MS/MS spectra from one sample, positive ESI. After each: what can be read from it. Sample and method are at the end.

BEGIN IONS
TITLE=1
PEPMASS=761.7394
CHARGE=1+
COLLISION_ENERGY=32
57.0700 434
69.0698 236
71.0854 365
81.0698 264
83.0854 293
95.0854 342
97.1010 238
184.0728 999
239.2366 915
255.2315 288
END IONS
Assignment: By mass alone: 97.1010 C7H13+, 95.0854 C7H11+, 83.0854 C6H11+, 81.0698 C6H9+, 71.0854 C5H11+, 69.0698 C5H9+, 57.0700 C4H9+. Retention 10.2 min.

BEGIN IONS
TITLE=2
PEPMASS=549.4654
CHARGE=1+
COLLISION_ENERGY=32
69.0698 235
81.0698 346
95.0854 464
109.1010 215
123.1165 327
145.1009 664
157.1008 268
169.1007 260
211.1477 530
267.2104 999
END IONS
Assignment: Best ion formula, uncertain: C38H61O2+. Retention 10.1 min.
Peak formulas, by exact mass: 69.0698: C5H9+ | 81.0698: C6H9+ | 95.0854: C7H11+ | 109.1010: C8H13+ | 145.1009: C11H13+ | 157.1008: C12H13+ | 169.1007: C13H13+ | 211.1477: C16H19+ | 267.2104: C20H27+

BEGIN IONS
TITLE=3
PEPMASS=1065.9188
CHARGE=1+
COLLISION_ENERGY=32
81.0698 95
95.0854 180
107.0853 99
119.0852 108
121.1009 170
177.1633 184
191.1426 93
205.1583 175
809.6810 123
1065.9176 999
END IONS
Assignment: By mass alone: 119.0852 C9H11+, 107.0853 C8H11+, 95.0854 C7H11+, 81.0698 C6H9+. Retention 10.3 min.

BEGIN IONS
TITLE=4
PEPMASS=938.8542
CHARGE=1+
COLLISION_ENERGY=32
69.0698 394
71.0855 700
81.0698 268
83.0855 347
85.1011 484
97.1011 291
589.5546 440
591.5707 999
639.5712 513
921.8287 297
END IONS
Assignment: Best ion formula, uncertain: C61H112NO5+. Retention 10.3 min.
Peak formulas, by exact mass: 69.0698: C5H9+ | 71.0855: C5H11+ | 81.0698: C6H9+ | 83.0855: C6H11+ | 85.1011: C6H13+ | 97.1011: C7H13+ | 589.5546: C39H73O3+ | 591.5707: C39H75O3+ | 639.5712: C43H75O3+ | 921.8287: C61H109O5+ loss of NH3

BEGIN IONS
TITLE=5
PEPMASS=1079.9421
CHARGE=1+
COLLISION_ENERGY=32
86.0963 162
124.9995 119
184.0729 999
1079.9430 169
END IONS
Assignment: Best ion formula, uncertain: C65H128N2O7P+. Retention 10.1 min.
Peak formulas, by exact mass: 86.0963: C5H12N+ | 124.9995: C2H6O4P+ | 184.0729: C5H15NO4P+ | 1079.9430: C65H128N2O7P+ (precursor)

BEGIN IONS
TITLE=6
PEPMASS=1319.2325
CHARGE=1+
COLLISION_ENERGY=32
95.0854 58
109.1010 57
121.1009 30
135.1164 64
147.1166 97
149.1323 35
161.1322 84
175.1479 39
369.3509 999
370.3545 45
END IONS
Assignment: Likely the lipid CE 18:1 (C45H78O2, [2M+NH4]+). Another ion of the same compound would help confirm this. Retention 10.4 min.
Peak formulas, by exact mass: 95.0854: C7H11+ | 109.1010: C8H13+ | 135.1164: C10H15+ | 147.1166: C11H15+ | 161.1322: C12H17+ | 369.3509: C27H45+

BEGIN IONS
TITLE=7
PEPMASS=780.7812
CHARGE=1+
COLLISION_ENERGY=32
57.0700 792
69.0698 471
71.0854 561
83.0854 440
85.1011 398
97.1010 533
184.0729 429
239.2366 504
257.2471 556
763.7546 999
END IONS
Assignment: Neutral losses: NH3 to 763.7546. By mass alone: 97.1010 C7H13+, 85.1011 C6H13+, 83.0854 C6H11+, 71.0854 C5H11+, 69.0698 C5H9+, 57.0700 C4H9+. Retention 10.3 min.

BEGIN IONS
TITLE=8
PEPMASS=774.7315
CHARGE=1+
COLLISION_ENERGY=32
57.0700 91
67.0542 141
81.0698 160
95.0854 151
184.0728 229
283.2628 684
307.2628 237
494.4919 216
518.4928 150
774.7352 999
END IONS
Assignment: By mass alone: 95.0854 C7H11+, 81.0698 C6H9+, 67.0542 C5H7+, 57.0700 C4H9+. Retention 10.1 min.

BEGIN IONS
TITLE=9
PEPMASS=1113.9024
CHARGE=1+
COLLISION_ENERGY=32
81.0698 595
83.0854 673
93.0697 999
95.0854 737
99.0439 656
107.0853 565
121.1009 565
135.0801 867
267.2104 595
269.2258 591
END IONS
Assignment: By mass alone: 107.0853 C8H11+, 95.0854 C7H11+, 93.0697 C7H9+, 83.0854 C6H11+, 81.0698 C6H9+. Retention 10.2 min.

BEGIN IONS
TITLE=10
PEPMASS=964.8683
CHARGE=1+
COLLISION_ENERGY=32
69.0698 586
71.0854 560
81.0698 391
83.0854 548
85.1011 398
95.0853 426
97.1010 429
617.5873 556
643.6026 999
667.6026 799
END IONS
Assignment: C63H114NO5+; most likely C63H110O5 as [M+NH4]+. No structure assigned. Class: Glycerolipids. Retention 10.3 min.
Peak formulas, by exact mass: 69.0698: C5H9+ | 71.0854: C5H11+ | 81.0698: C6H9+ | 83.0854: C6H11+ | 85.1011: C6H13+ | 95.0853: C7H11+ | 97.1010: C7H13+ | 617.5873: C41H77O3+ | 643.6026: C43H79O3+ | 667.6026: C45H79O3+

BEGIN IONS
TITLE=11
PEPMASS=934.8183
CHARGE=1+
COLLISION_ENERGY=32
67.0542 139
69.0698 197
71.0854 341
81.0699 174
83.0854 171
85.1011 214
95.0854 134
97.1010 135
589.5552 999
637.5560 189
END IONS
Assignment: Best ion formula, uncertain: C61H108NO5+. Retention 10.2 min.
Peak formulas, by exact mass: 67.0542: C5H7+ | 69.0698: C5H9+ | 71.0854: C5H11+ | 81.0699: C6H9+ | 83.0854: C6H11+ | 85.1011: C6H13+ | 95.0854: C7H11+ | 97.1010: C7H13+ | 589.5552: C39H73O3+ | 637.5560: C43H73O3+

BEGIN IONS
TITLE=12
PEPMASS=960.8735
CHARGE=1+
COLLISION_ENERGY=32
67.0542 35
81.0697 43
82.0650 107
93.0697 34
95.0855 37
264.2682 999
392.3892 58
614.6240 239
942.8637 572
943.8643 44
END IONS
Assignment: Neutral losses: H2O to 942.8637. By mass alone: 82.0650 C5H8N+. Retention 10.1 min.

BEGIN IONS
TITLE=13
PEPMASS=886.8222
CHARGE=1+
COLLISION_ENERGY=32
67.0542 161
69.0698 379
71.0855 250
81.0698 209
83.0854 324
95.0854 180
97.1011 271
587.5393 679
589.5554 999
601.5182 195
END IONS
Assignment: Best ion formula, uncertain: C57H108NO5+. Retention 10.2 min.
Peak formulas, by exact mass: 67.0542: C5H7+ | 69.0698: C5H9+ | 71.0855: C5H11+ | 81.0698: C6H9+ | 83.0854: C6H11+ | 95.0854: C7H11+ | 97.1011: C7H13+ | 587.5393: C39H71O3+ | 589.5554: C39H73O3+ | 601.5182: C39H69O4+

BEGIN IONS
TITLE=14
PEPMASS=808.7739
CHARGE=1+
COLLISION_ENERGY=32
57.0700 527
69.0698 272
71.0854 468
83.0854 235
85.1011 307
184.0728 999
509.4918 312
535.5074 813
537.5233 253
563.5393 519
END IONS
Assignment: By mass alone: 85.1011 C6H13+, 83.0854 C6H11+, 71.0854 C5H11+, 69.0698 C5H9+, 57.0700 C4H9+. Retention 10.3 min.

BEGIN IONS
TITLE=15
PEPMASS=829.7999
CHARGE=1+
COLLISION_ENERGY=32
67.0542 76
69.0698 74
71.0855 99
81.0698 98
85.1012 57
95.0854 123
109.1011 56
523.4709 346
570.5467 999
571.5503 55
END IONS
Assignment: By mass alone: 109.1011 C8H13+, 95.0854 C7H11+, 85.1012 C6H13+, 81.0698 C6H9+, 71.0855 C5H11+, 69.0698 C5H9+, 67.0542 C5H7+. Retention 10.0 min.

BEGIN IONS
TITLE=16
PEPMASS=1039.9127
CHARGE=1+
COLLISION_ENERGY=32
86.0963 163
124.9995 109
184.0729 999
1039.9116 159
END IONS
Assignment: Best ion formula, uncertain: C62H124N2O7P+. Retention 10.0 min.
Peak formulas, by exact mass: 86.0963: C5H12N+ | 124.9995: C2H6O4P+ | 184.0729: C5H15NO4P+ | 1039.9116: C62H124N2O7P+ (precursor)

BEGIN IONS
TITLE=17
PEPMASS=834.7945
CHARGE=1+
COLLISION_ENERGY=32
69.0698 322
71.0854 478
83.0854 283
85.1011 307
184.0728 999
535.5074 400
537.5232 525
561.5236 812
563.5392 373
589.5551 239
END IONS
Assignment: By mass alone: 85.1011 C6H13+, 83.0854 C6H11+, 71.0854 C5H11+, 69.0698 C5H9+. Retention 10.2 min.

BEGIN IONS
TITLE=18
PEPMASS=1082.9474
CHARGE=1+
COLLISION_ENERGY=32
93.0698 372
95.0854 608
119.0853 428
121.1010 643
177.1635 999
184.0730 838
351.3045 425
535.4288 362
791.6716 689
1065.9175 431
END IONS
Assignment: Neutral losses: NH3 to 1065.9175. By mass alone: 119.0853 C9H11+, 95.0854 C7H11+, 93.0698 C7H9+. Retention 10.4 min.

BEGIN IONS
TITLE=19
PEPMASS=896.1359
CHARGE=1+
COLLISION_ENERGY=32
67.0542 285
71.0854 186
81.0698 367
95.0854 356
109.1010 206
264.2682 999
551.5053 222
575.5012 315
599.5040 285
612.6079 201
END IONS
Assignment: By mass alone: 109.1010 C8H13+, 95.0854 C7H11+, 81.0698 C6H9+, 71.0854 C5H11+, 67.0542 C5H7+. Retention 10.2 min.

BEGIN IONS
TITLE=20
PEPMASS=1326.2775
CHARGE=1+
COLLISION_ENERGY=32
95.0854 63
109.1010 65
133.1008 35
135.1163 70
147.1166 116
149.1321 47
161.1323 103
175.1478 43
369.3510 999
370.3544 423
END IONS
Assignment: By mass alone: 161.1323 C12H17+, 147.1166 C11H15+, 135.1163 C10H15+, 109.1010 C8H13+, 95.0854 C7H11+. Retention 10.4 min.

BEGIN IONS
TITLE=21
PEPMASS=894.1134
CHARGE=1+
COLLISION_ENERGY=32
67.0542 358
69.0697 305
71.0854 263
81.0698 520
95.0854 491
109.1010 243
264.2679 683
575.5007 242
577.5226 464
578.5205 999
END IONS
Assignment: By mass alone: 109.1010 C8H13+, 95.0854 C7H11+, 81.0698 C6H9+, 71.0854 C5H11+, 69.0697 C5H9+, 67.0542 C5H7+. Retention 10.1 min.

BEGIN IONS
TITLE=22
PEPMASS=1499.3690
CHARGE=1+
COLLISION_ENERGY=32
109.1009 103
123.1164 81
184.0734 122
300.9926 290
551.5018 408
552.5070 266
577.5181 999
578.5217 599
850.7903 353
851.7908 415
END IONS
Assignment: By mass alone: 109.1009 C8H13+. Retention 10.3 min.

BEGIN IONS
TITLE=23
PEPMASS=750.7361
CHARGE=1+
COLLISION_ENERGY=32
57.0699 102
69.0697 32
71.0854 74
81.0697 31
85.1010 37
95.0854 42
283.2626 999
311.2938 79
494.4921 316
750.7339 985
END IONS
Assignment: By mass alone: 71.0854 C5H11+, 57.0699 C4H9+. Ranked ion formulas (unconfirmed): C48H96NO4+ (94% of fragment height). Retention 10.2 min.

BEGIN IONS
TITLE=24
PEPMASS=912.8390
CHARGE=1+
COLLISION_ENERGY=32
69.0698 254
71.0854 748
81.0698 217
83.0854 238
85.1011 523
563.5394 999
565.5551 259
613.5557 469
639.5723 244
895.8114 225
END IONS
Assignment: C59H110NO5+; most likely C59H106O5 as [M+NH4]+. No structure assigned. Class: Glycerolipids. This scan alone may not settle the call. Retention 10.3 min.
Peak formulas, by exact mass: 69.0698: C5H9+ | 71.0854: C5H11+ | 81.0698: C6H9+ | 83.0854: C6H11+ | 85.1011: C6H13+ | 563.5394: C37H71O3+ | 565.5551: C37H73O3+ | 613.5557: C41H73O3+ | 639.5723: C43H75O3+ | 895.8114: C59H107O5+ loss of NH3

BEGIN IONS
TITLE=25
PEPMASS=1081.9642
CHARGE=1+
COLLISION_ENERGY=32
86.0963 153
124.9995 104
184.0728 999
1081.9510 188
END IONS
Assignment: Best ion formula, uncertain: C65H130N2O7P+. Retention 10.2 min.
Peak formulas, by exact mass: 86.0963: C5H12N+ | 124.9995: C2H6O4P+ | 184.0728: C5H15NO4P+ | 1081.9510: C65H130N2O7P+ (precursor)

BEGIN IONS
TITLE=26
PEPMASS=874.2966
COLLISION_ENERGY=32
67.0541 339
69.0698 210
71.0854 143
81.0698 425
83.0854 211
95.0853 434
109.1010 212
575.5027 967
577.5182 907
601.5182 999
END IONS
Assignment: By mass alone: 109.1010 C8H13+, 95.0853 C7H11+, 83.0854 C6H11+, 81.0698 C6H9+, 71.0854 C5H11+, 69.0698 C5H9+, 67.0541 C5H7+. The spectrum may be mixed. Retention 10.1 min.

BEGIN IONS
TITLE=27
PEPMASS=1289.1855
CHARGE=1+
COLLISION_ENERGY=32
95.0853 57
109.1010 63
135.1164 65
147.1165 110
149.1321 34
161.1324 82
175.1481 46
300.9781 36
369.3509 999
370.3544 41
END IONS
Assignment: By mass alone: 161.1324 C12H17+, 147.1165 C11H15+, 135.1164 C10H15+, 109.1010 C8H13+, 95.0853 C7H11+. Retention 10.2 min.

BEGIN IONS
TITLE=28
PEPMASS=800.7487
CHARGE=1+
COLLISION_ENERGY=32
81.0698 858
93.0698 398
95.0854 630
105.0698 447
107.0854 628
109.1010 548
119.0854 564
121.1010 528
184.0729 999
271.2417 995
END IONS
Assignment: By mass alone: 119.0854 C9H11+, 109.1010 C8H13+, 107.0854 C8H11+, 105.0698 C8H9+, 95.0854 C7H11+, 93.0698 C7H9+, 81.0698 C6H9+. Retention 10.1 min.

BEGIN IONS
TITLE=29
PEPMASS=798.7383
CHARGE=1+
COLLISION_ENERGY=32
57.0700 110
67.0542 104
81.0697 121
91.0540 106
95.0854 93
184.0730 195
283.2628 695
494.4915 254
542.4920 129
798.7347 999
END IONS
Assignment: By mass alone: 95.0854 C7H11+, 91.0540 C7H7+, 81.0697 C6H9+, 67.0542 C5H7+, 57.0700 C4H9+. Possible markers: 91.0540 (benzyl or tropylium). Retention 10.0 min.

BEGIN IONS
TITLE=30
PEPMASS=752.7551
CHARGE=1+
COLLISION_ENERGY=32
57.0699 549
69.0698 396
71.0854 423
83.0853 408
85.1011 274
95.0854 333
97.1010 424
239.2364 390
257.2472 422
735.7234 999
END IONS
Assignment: By mass alone: 97.1010 C7H13+, 95.0854 C7H11+, 85.1011 C6H13+, 83.0853 C6H11+, 71.0854 C5H11+, 69.0698 C5H9+, 57.0699 C4H9+. Retention 10.2 min.

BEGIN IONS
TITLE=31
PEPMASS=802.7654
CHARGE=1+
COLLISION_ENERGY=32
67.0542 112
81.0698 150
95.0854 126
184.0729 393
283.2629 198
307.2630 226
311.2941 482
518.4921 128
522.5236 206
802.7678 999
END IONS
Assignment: By mass alone: 95.0854 C7H11+, 81.0698 C6H9+, 67.0542 C5H7+. Retention 10.2 min.

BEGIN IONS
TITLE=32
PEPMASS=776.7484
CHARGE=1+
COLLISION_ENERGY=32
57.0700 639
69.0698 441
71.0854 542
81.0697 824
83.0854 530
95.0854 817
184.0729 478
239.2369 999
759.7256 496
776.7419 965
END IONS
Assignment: By mass alone: 95.0854 C7H11+, 83.0854 C6H11+, 81.0697 C6H9+, 71.0854 C5H11+, 69.0698 C5H9+, 57.0700 C4H9+. Retention 10.1 min.

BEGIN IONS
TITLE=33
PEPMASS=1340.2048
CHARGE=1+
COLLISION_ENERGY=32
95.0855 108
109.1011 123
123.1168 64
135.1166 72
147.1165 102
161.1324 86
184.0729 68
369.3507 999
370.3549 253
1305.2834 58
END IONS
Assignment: By mass alone: 161.1324 C12H17+, 147.1165 C11H15+, 135.1166 C10H15+, 109.1011 C8H13+, 95.0855 C7H11+. Retention 10.3 min.

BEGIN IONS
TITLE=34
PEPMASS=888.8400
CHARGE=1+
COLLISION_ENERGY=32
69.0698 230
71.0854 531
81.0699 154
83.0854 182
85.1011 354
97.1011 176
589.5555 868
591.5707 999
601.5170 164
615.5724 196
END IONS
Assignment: Best ion formula, uncertain: C57H110NO5+. Retention 10.4 min.
Peak formulas, by exact mass: 69.0698: C5H9+ | 71.0854: C5H11+ | 81.0699: C6H9+ | 83.0854: C6H11+ | 85.1011: C6H13+ | 97.1011: C7H13+ | 589.5555: C39H73O3+ | 591.5707: C39H75O3+ | 615.5724: C41H75O3+

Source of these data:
Sample origin: Mus musculus
Instrument: Thermo Q Exactive HF hybrid Orbitrap
Sample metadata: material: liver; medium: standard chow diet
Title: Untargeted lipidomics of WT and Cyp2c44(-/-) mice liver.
